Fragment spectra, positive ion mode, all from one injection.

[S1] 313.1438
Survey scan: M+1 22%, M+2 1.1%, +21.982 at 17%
57.071 46 C4H9+
59.050 31
91.055 999 C7H7+
97.005 24
97.008 53
149.024 363 C8H5O3+
159.021 62
164.921 30
191.071 30
209.081 66 C11H13O4+
215.084 95
275.141 43
-> Likely Benzyl butyl phthalate, CCCCOC(=O)c1ccccc1C(=O)OCc1ccccc1 or a close isomer (C19H20O4, [M+H]+). Likely class: Benzene and substituted derivatives. Retention time: 34 s. CE 27.5.
Possible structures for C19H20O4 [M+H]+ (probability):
  0.83 Benzyl butyl phthalate, CCCCOC(=O)c1ccccc1C(=O)OCc1ccccc1
  0.17 other

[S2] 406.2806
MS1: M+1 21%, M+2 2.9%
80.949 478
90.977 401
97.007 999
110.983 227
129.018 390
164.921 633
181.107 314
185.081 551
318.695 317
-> Best ion formula, uncertain: C20H40NO7+. Much of the strong signal is not assigned to this ion. Retention time: 35 s. CE 27.5.

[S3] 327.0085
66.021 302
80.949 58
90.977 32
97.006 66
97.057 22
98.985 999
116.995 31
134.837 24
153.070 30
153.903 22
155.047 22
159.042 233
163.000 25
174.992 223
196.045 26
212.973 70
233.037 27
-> Best ion formula, uncertain: C9H19Cl3O4P+. The spectrum may be mixed. Retention time: 35 s. CE 27.5.

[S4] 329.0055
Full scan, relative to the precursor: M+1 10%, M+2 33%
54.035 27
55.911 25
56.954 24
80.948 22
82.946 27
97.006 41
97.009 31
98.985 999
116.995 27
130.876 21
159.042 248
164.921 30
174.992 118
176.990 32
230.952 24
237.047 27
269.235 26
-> Best ion formula, uncertain: C9H19Cl3O4P+. The selected precursor is its M+2 isotope peak. Retention time: 36 s. CE 27.5.

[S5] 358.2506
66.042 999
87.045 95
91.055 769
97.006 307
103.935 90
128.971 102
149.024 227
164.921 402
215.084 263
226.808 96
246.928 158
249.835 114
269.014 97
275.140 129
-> Low-mass fragments fit 91.055 C7H7+, 87.045 C4H7O2+. Formula: undetermined. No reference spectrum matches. The spectrum may be mixed. Retention time: 37 s. CE 27.5.

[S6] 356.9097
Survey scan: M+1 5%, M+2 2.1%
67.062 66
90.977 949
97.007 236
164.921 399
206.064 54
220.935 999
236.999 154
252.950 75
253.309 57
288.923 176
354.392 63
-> Reads as inorganic or metal-containing ion. Retention time: 37 s. CE 27.5.

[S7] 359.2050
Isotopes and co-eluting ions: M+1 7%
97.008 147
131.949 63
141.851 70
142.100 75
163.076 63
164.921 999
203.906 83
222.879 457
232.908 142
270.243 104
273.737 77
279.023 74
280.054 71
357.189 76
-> Best ion formula, uncertain: C21H28NO4+. The selected precursor is its M+1 isotope peak. Retention time: 38 s. CE 27.5.

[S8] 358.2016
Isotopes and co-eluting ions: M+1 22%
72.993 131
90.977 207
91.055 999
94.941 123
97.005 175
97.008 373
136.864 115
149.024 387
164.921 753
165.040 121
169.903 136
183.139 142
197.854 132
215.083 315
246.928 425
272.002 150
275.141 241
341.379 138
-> Best ion formula, uncertain: C21H28NO4+. Much of the strong signal is not assigned to this ion. Retention time: 39 s. CE 27.5.

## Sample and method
Sample origin: Homo sapiens
Mass spectrometer: Thermo Q Exactive Orbitrap
This injection: treatment: adipogenic differentiation cocktail; material: Adipocyte spheroids; extract: hexane phase; method: hexane phase; reversed phase C18; positive mode; time: day 19; strain: TERT-hWA
Dataset: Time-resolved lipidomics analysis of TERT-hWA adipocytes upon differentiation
